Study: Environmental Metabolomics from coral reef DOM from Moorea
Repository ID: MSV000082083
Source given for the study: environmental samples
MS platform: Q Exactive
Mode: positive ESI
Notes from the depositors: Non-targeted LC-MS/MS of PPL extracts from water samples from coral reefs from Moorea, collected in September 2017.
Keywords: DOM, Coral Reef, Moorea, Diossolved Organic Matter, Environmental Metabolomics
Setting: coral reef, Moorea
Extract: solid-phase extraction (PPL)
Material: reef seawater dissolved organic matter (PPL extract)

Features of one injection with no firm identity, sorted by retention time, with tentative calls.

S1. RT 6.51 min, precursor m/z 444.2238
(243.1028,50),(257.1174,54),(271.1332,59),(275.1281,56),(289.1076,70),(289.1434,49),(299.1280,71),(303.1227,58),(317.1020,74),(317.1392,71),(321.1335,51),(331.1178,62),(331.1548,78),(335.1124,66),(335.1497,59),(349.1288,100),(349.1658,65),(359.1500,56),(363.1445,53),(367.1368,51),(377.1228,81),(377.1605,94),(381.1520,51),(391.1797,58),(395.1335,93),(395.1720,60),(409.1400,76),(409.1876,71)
C21H34NO9+; most likely C21H30O9 as [M+NH4]+. No structure assigned.
Assigned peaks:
  m/z 243.1028 C15H15O3+
  m/z 299.1280 C18H19O4+
  m/z 317.1392 C18H21O5+
  m/z 331.1178 C18H19O6+
  m/z 331.1548 C19H23O5+
  m/z 335.1497 C18H23O6+
  m/z 349.1288 C18H21O7+
  m/z 349.1658 C19H25O6+
  m/z 359.1500 C20H23O6+
  m/z 363.1445 C19H23O7+
  m/z 377.1605 C20H25O7+
  m/z 395.1720 C20H27O8+
  m/z 409.1876 C21H29O8+

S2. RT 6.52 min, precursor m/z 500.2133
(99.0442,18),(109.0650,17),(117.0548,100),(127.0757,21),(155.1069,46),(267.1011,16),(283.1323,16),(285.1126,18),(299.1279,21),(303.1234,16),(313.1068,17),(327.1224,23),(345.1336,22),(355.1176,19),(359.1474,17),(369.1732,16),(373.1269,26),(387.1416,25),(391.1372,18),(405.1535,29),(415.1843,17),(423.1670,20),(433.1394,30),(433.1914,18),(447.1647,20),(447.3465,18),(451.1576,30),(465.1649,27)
C23H34NO11+; most likely C23H30O11 as [M+NH4]+. No structure assigned.

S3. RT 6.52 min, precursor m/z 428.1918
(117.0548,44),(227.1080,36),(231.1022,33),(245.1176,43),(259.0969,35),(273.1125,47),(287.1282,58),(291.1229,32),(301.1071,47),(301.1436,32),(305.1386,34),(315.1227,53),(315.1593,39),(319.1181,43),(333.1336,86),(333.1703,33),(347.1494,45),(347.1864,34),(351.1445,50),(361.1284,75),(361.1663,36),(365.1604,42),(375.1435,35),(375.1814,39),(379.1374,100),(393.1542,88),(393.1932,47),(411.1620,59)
C20H30NO9+; most likely C20H26O9 as [M+NH4]+. No structure assigned.
Assigned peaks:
  m/z 117.0548 C5H9O3+
  m/z 227.1080 C15H15O2+
  m/z 231.1022 C14H15O3+
  m/z 245.1176 C15H17O3+
  m/z 287.1282 C17H19O4+
  m/z 291.1229 C16H19O5+
  m/z 301.1071 C17H17O5+
  m/z 301.1436 C18H21O4+
  m/z 305.1386 C17H21O5+
  m/z 315.1227 C18H19O5+
  m/z 315.1593 C19H23O4+
  m/z 319.1181 C17H19O6+
  m/z 333.1336 C18H21O6+
  m/z 333.1703 C19H25O5+
  m/z 347.1494 C19H23O6+
  m/z 351.1445 C18H23O7+
  m/z 361.1284 C19H21O7+
  m/z 365.1604 C19H25O7+
  m/z 375.1435 C20H23O7+
  m/z 393.1542 C20H25O8+

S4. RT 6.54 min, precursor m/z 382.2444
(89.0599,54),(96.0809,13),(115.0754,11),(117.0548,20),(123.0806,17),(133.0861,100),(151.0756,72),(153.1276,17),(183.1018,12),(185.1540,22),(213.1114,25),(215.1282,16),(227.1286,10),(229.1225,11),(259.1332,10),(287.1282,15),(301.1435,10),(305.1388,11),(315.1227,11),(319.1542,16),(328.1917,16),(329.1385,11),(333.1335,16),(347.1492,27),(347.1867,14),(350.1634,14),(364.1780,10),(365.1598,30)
Tentative composition C17H36NO8+. This ion alone may not settle the call.
Assigned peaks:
  m/z 89.0599 C4H9O2+
  m/z 96.0809 C6H10N+
  m/z 115.0754 C6H11O2+
  m/z 117.0548 C5H9O3+
  m/z 123.0806 C8H11O+
  m/z 133.0861 C6H13O3+
  m/z 151.0756 C9H11O2+
  m/z 153.1276 C10H17O+
  m/z 183.1018 C10H15O3+
  m/z 185.1540 C11H21O2+

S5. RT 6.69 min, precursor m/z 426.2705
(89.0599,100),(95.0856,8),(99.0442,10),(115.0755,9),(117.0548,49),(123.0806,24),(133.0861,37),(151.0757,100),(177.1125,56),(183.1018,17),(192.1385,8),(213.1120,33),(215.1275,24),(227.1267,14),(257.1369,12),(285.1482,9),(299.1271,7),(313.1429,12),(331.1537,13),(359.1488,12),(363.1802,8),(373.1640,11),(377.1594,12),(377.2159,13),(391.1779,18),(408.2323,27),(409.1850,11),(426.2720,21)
Tentative composition C19H40NO9+. This ion alone may not settle the call.
Assigned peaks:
  m/z 89.0599 C4H9O2+
  m/z 95.0856 C7H11+
  m/z 99.0442 C5H7O2+
  m/z 115.0755 C6H11O2+
  m/z 117.0548 C5H9O3+
  m/z 123.0806 C8H11O+
  m/z 133.0861 C6H13O3+
  m/z 151.0757 C9H11O2+
  m/z 177.1125 C8H17O4+
  m/z 183.1018 C10H15O3+
  m/z 192.1385 C12H18NO+
  m/z 213.1120 C11H17O4+
  m/z 215.1275 C11H19O4+
  m/z 426.2720 precursor

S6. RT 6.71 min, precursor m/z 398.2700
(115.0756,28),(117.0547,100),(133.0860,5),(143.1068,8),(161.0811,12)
Tentative formulas, best first: C25H36NO3+ (81% of fragment height). If right, neutral C25H35NO3, [M+H]+. Under C25H36NO3+: fragment formulas: 143.1068 C8H15O2+, 117.0547 C5H9O3+, 115.0756 C6H11O2+.

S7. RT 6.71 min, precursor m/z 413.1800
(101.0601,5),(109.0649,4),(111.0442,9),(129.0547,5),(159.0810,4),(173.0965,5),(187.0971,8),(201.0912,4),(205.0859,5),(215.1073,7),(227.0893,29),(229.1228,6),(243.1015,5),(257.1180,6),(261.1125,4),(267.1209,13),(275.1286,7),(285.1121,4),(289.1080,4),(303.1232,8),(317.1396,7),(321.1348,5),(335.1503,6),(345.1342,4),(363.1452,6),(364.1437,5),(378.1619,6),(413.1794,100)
Tentative composition C20H29O9+. This ion alone may not settle the call.
Assigned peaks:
  m/z 101.0601 C5H9O2+
  m/z 109.0649 C7H9O+
  m/z 111.0442 C6H7O2+
  m/z 129.0547 C6H9O3+
  m/z 159.0810 C11H11O+
  m/z 173.0965 C12H13O+
  m/z 187.0971 C9H15O4+
  m/z 201.0912 C13H13O2+
  m/z 205.0859 C12H13O3+
  m/z 215.1073 C14H15O2+
  m/z 229.1228 C15H17O2+
  m/z 261.1125 C15H17O4+
  m/z 275.1286 C16H19O4+
  m/z 285.1121 C17H17O4+
  m/z 303.1232 C17H19O5+
  m/z 317.1396 C18H21O5+
  m/z 321.1348 C17H21O6+
  m/z 335.1503 C18H23O6+
  m/z 345.1342 C19H21O6+
  m/z 363.1452 C19H23O7+
  m/z 413.1794 precursor

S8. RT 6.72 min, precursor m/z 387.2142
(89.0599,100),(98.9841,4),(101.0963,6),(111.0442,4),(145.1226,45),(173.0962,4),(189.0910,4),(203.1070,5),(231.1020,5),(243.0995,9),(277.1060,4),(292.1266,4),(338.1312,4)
Tentatively bis[2-(2-butoxyethoxy)ethyl] hydrogen phosphate, CCCCOCCOCCOP(=O)(O)OCCOCCOCCCC (C16H35O8P, [M+H]+). This scan alone may not settle the call.
Assigned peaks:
  m/z 89.0599 C4H9O2+
  m/z 98.9841 H4O4P+
  m/z 101.0963 C6H13O+
  m/z 111.0442 C6H7O2+
  m/z 145.1226 C8H17O2+
  m/z 173.0962 C12H13O+
  m/z 189.0910 C12H13O2+
  m/z 203.1070 C13H15O2+
  m/z 243.0995 C8H20O6P+
  m/z 277.1060 C8H22O8P+
Chance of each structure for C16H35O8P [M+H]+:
  bis[2-(2-butoxyethoxy)ethyl] hydrogen phosphate, CCCCOCCOCCOP(=O)(O)OCCOCCOCCCC 62%
  something else 38%
